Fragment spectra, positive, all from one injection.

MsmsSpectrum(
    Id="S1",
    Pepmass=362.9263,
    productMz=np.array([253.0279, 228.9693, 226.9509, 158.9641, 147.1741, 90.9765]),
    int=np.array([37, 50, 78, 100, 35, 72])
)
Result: Reads as inorganic or metal-containing ion. (p = 0.80) The spectrum may be mixed. Eluted at 22.0 min. Energy setting: 23.

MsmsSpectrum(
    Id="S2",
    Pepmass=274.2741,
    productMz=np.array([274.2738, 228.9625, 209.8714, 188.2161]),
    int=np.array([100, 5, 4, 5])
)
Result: Ion formula probably C16H36NO2+. Eluted at 22.4 min. Energy setting: 23.

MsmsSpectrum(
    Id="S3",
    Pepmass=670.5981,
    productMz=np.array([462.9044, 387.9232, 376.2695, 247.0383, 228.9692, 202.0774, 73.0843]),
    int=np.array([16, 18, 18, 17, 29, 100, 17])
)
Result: Ion formula probably C40H80NO6+. This scan alone may not settle the call. Eluted at 22.2 min. Energy setting: 23.

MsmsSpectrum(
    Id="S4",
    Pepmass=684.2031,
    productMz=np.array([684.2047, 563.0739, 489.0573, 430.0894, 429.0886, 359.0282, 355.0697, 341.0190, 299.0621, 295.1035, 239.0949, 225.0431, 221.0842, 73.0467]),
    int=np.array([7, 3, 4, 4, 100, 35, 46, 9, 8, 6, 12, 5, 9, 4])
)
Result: Reads as siloxane background ion. (p = 0.95). Eluted at 22.2 min. Energy setting: 23.

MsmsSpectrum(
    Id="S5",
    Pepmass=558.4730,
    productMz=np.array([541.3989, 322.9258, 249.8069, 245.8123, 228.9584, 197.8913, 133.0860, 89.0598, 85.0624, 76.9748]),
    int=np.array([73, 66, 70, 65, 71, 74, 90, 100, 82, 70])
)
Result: Ion formula probably C32H64NO6+. This scan alone may not settle the call. Some main peaks are unassigned, so the spectrum may be mixed. Eluted at 22.0 min. Energy setting: 23.

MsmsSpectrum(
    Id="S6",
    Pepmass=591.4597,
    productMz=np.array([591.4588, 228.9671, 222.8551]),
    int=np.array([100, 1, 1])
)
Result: The ion is C34H64NaO6+. Another ion of the same compound would help confirm this. Eluted at 22.0 min. Energy setting: 23.

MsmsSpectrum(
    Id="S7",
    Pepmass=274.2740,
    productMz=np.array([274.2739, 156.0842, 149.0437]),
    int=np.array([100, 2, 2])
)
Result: Ion formula probably C16H36NO2+. This scan alone may not settle the call. Eluted at 22.0 min. Energy setting: 23.

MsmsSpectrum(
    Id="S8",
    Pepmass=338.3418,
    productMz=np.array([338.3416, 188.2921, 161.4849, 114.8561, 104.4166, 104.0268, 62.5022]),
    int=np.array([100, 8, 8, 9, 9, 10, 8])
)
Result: Ion formula probably C22H44NO+. This scan alone may not settle the call. Eluted at 22.3 min. Energy setting: 23.

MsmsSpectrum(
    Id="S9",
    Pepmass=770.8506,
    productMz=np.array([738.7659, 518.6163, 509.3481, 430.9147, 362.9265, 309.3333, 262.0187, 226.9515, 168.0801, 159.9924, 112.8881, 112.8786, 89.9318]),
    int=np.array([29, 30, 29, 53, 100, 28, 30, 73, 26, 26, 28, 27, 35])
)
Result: Reads as salt cluster ion (C11H7O18F6Na10+). This scan alone may not settle the call. (p = 0.88). Eluted at 22.0 min. Energy setting: 23.

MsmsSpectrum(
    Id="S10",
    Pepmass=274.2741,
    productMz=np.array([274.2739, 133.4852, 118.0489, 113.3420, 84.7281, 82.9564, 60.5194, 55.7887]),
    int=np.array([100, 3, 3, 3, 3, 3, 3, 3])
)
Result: Ion formula probably C16H36NO2+. This scan alone may not settle the call. Eluted at 22.2 min. Energy setting: 23.

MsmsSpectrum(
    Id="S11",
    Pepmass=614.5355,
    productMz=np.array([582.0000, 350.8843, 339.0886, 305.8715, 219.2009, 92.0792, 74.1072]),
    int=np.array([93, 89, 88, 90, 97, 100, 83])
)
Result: Ion formula probably C36H72NO6+. This scan alone may not settle the call. Some main peaks are unassigned, so the spectrum may be mixed. Eluted at 22.1 min. Energy setting: 23.

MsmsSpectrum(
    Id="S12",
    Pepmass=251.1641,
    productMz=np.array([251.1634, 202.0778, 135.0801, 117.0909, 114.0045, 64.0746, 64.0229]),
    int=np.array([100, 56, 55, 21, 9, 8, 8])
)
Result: Ion formula probably C15H23O3+. Eluted at 22.2 min. Energy setting: 23.

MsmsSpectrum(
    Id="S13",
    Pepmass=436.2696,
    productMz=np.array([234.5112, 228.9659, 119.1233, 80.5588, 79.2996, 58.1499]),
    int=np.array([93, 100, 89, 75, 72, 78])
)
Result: Ion formula probably C24H38NO6+. Another ion of the same compound would help confirm this. Some main peaks are unassigned, so the spectrum may be mixed. Eluted at 22.2 min. Energy setting: 23.

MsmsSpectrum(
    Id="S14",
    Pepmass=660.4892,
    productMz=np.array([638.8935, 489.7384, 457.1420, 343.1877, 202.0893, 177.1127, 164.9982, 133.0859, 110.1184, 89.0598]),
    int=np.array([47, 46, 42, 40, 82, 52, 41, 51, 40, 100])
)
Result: Ion formula probably C32H70NO12+. Some main peaks are unassigned, so the spectrum may be mixed. Eluted at 22.4 min. Energy setting: 23.

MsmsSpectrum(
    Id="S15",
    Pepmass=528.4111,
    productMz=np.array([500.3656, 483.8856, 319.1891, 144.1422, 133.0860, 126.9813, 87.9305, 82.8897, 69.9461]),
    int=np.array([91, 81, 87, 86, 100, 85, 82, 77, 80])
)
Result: The ion is C26H58NO9+. This scan alone may not settle the call. Some main peaks are unassigned, so the spectrum may be mixed. Eluted at 22.3 min. Energy setting: 23.

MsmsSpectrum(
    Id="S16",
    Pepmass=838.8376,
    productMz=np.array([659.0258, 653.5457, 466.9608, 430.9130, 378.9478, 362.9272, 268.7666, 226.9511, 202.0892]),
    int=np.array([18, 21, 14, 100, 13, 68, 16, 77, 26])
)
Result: Reads as salt cluster ion (C12O12F18Na7+). (p = 0.73). Eluted at 22.0 min. Energy setting: 23.

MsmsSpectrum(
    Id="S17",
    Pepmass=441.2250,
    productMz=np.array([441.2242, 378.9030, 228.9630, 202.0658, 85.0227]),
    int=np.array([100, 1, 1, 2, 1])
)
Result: Ion formula probably C24H34NaO6+. This scan alone may not settle the call. Eluted at 22.2 min. Energy setting: 23.

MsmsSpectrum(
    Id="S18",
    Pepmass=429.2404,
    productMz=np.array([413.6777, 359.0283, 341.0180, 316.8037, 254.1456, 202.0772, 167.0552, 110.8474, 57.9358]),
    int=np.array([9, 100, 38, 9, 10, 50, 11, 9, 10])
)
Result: Reads as siloxane background ion. (p = 0.95). Eluted at 22.2 min. Energy setting: 23.

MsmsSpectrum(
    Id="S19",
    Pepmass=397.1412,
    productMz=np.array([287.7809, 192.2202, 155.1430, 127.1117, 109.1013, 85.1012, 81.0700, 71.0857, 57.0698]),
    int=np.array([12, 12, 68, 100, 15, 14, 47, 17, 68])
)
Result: Tentative formulas, best first: C19H26O7P+ (score 0.52, explains 87%). The first would be C19H25O7P as [M+H]+. Under C19H26O7P+: main product ions: 155.1430 C10H19O+, 127.1117 C8H15O+, 109.1013 C8H13+, 85.1012 C6H13+, 81.0700 C6H9+, 71.0857 C5H11+, 57.0698 C4H9+. The spectrum may be mixed. Eluted at 22.0 min. Energy setting: 23.

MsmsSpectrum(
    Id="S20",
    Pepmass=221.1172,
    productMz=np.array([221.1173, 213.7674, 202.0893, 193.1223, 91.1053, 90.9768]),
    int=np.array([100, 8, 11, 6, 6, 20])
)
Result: Ion formula probably C13H17O3+. Possibly formed in the source. Eluted at 22.3 min. Energy setting: 23.

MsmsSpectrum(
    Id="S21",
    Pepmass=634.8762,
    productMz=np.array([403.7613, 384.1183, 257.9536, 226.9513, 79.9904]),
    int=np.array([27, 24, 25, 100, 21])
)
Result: Reads as inorganic or metal-containing ion. (p = 0.65). Eluted at 22.0 min. Energy setting: 23.

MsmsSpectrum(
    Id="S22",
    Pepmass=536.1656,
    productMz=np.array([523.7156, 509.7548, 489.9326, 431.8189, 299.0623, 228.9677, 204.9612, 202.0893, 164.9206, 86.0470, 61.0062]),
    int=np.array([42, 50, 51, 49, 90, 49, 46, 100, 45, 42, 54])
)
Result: Reads as siloxane background ion. This scan alone may not settle the call. (p = 0.93). Eluted at 22.4 min. Energy setting: 23.

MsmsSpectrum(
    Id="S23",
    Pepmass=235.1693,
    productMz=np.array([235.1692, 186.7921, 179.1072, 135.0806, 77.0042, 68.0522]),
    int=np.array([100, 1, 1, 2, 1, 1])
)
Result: The ion is C15H23O2+. Eluted at 22.3 min. Energy setting: 23.

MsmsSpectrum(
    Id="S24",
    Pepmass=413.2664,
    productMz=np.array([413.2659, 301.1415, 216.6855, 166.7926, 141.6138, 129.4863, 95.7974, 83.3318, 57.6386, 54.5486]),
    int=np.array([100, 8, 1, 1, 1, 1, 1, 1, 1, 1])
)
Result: The ion is C24H38NaO4+. This scan alone may not settle the call. Eluted at 22.2 min. Energy setting: 23.

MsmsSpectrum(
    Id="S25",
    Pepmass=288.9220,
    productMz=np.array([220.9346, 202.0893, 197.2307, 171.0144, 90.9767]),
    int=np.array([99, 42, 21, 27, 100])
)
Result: Reads as inorganic or metal-containing ion. This scan alone may not settle the call. (p = 0.78). Eluted at 22.0 min. Energy setting: 23.

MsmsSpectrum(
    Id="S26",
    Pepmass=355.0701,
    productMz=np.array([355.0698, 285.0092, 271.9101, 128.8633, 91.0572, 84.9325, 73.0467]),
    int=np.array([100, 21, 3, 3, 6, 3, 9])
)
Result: Reads as siloxane background ion. (p = 0.95). Eluted at 22.3 min. Energy setting: 23.

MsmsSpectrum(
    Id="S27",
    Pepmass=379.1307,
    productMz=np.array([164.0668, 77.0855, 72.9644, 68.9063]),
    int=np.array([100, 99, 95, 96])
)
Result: Ion formula probably C21H24KO4+. Another ion of the same compound would help confirm this. Some main peaks are unassigned, so the spectrum may be mixed. Eluted at 22.3 min. Energy setting: 23.

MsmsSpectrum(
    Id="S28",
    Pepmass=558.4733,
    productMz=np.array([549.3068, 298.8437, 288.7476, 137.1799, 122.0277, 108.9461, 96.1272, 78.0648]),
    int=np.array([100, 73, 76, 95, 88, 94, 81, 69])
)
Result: Ion formula probably C32H64NO6+. This scan alone may not settle the call. Some main peaks are unassigned, so the spectrum may be mixed. Eluted at 22.4 min. Energy setting: 23.

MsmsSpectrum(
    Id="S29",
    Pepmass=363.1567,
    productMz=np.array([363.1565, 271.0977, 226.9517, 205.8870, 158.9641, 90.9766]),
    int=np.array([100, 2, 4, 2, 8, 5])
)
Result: Ion formula probably C21H24NaO4+. Another ion of the same compound would help confirm this. Eluted at 22.0 min. Energy setting: 23.

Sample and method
Organism: Homo sapiens
Mass spectrometer: Thermo Orbitrap Exploris 240
Run details: treatment: mock infection; strain: HFF-hTERT fibroblasts; material: cultured fibroblast cells; time: 48 hours post infection; infection status: Uninfected
Project: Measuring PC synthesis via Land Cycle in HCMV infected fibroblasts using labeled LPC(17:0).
